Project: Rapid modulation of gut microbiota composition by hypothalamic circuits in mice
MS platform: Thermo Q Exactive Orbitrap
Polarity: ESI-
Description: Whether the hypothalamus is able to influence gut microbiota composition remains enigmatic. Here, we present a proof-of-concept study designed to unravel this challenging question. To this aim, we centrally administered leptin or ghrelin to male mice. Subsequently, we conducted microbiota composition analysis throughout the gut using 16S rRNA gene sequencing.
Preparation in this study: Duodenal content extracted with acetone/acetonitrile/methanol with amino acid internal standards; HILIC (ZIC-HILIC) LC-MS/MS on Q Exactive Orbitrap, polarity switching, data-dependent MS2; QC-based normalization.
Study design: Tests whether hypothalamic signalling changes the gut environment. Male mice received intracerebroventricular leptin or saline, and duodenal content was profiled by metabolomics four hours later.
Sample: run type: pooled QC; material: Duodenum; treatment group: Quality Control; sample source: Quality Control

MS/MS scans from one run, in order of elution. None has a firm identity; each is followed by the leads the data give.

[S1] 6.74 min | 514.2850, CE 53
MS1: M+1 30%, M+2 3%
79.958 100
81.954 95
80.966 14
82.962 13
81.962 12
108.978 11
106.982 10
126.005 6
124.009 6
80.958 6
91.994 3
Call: Likely Taurocholic acid, CC(CCC(=O)NCCS(=O)(=O)O)C1CCC2C3C(O)CC4CC(O)CCC4(C)C3CC(O)C12C or a close isomer (C26H45NO7S, [M-H]-).

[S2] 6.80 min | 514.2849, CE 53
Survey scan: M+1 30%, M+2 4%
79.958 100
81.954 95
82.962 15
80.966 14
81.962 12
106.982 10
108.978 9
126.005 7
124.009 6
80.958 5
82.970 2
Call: Likely Taurocholic acid, CC(CCC(=O)NCCS(=O)(=O)O)C1CCC2C3C(O)CC4CC(O)CCC4(C)C3CC(O)C12C or a close isomer (C26H45NO7S, [M-H]-). Much of the strong signal is not assigned to this ion.

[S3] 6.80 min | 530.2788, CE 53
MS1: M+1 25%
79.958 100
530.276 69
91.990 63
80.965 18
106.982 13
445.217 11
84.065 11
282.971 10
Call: Ranked ion formulas (unconfirmed): C26H44NO8S- 0.16.

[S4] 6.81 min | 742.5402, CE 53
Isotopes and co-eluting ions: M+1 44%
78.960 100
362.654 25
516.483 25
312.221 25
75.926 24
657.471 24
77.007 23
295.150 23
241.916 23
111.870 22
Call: Tentative composition C41H77NO8P-. A better scan would help confirm this.

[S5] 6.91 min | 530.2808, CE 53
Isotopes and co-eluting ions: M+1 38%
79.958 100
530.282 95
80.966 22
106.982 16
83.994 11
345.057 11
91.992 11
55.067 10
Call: Ion C26H44NO8S-, likely [M-H]- of C26H45NO8S; structure open. Class: Steroids and steroid derivatives. (p = 0.81).
Annotated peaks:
  530.282 = C26H44NO8S- (precursor)
  80.966 = HO3S-

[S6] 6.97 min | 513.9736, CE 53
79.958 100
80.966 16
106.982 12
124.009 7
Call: Reads as inorganic or metal-containing ion. (p = 0.80) The spectrum may be mixed.

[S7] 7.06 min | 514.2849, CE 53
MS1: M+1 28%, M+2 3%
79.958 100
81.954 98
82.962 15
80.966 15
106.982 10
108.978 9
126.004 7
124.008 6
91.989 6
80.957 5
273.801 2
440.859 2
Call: Likely Taurocholic acid, CC(CCC(=O)NCCS(=O)(=O)O)C1CCC2C3C(O)CC4CC(O)CCC4(C)C3CC(O)C12C or a close isomer (C26H45NO7S, [M-H]-). Class: Steroids and steroid derivatives. (p = 0.76).
Candidates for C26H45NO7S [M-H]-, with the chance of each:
  taurohyocholic acid, CC(CCC(=O)NCCS(=O)(=O)O)C1CCC2C3C(O)C(O)C4CC(O)CCC4(C)C3CCC12C (0.07)
  Taurocholic acid, CC(CCC(=O)NCCS(=O)(=O)O)C1CCC2C3C(O)CC4CC(O)CCC4(C)C3CC(O)C12C (0.06)
  CC(CCC(=O)NCCS(=O)(=O)O)C1CCC2C3(O)CCC4CC(O)CCC4(C)C3CC(O)C12C (0.04)
  other (0.83)
Annotated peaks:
  126.004 = CH4NO6-
  124.008 = C2H6NO3S-
  108.978 = CHO6-
  106.982 = C2H3O3S-
  80.966 = HO3S-

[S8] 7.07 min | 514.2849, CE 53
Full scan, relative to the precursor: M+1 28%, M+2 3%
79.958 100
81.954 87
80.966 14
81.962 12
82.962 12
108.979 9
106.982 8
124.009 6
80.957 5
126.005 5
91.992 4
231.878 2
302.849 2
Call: Likely Taurocholic acid, CC(CCC(=O)NCCS(=O)(=O)O)C1CCC2C3C(O)CC4CC(O)CCC4(C)C3CC(O)C12C or a close isomer (C26H45NO7S, [M-H]-). Class: Steroids and steroid derivatives. (p = 0.76).
Candidates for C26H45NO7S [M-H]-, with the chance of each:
  taurohyocholic acid, CC(CCC(=O)NCCS(=O)(=O)O)C1CCC2C3C(O)C(O)C4CC(O)CCC4(C)C3CCC12C (0.07)
  Taurocholic acid, CC(CCC(=O)NCCS(=O)(=O)O)C1CCC2C3C(O)CC4CC(O)CCC4(C)C3CC(O)C12C (0.06)
  CC(CCC(=O)NCCS(=O)(=O)O)C1CCC2C3(O)CCC4CC(O)CCC4(C)C3CC(O)C12C (0.04)
  other (0.83)
Annotated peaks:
  126.005 = CH4NO6-
  108.979 = CHO6-
  80.966 = HO3S-

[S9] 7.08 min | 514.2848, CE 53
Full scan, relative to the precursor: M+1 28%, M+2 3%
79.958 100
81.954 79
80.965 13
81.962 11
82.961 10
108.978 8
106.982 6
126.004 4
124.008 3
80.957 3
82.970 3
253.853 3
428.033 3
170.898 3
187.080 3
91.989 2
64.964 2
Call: Likely Taurocholic acid, CC(CCC(=O)NCCS(=O)(=O)O)C1CCC2C3C(O)CC4CC(O)CCC4(C)C3CC(O)C12C or a close isomer (C26H45NO7S, [M-H]-). Class: Steroids and steroid derivatives. (p = 0.76).
Candidates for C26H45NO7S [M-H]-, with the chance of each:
  taurohyocholic acid, CC(CCC(=O)NCCS(=O)(=O)O)C1CCC2C3C(O)C(O)C4CC(O)CCC4(C)C3CCC12C (0.07)
  Taurocholic acid, CC(CCC(=O)NCCS(=O)(=O)O)C1CCC2C3C(O)CC4CC(O)CCC4(C)C3CC(O)C12C (0.06)
  CC(CCC(=O)NCCS(=O)(=O)O)C1CCC2C3(O)CCC4CC(O)CCC4(C)C3CC(O)C12C (0.04)
  other (0.83)
Annotated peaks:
  126.004 = CH4NO6-
  108.978 = CHO6-
  80.965 = HO3S-

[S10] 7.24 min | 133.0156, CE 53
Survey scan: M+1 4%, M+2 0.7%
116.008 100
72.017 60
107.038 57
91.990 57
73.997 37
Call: Tentative composition C5HN4O-. A better scan would help confirm this. Much of the strong signal is not assigned to this ion.

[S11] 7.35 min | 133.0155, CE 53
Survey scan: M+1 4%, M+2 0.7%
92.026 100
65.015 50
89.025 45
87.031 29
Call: Tentative composition C5HN4O-. Much of the strong signal is not assigned to this ion.

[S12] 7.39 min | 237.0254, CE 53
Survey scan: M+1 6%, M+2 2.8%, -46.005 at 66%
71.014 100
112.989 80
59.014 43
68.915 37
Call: Tentative composition C7H9O9-. Another ion of the same compound would help confirm this. (p = 0.74).
Annotated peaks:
  71.014 = C3H3O2-
  59.014 = C2H3O2-

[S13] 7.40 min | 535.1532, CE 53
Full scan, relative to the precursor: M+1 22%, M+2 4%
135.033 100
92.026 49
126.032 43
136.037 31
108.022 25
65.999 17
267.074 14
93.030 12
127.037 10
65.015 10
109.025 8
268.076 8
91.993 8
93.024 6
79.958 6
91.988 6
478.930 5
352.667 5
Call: Tentative composition C20H23N8O10-. (p = 0.90).
Candidates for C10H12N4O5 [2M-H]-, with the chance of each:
  Inosine, O=c1nc[nH]c2c1ncn2C1OC(CO)C(O)C1O (0.30)
  other (0.70)
Annotated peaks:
  267.074 = C10H11N4O5-
  135.033 = C7H5NO2-•
  126.032 = C6H6O3-•
  108.022 = C6H4O2-•
  92.026 = C4H2N3-
  65.999 = C3NO-
  65.015 = C3HN2-

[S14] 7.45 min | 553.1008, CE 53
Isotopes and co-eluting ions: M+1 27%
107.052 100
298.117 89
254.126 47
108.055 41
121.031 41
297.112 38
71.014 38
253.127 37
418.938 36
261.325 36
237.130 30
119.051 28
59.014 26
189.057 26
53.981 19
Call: Tentative composition C24H25O13S-. A better scan would help confirm this.

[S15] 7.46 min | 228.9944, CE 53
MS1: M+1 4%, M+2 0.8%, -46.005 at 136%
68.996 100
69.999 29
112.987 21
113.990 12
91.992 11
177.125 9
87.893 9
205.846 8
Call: Ion formula C4H3F6O4-; adduct and structure open. Class: Organooxygen compounds. A better scan would help confirm this. (p = 0.96).
Annotated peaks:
  68.996 = CF3-
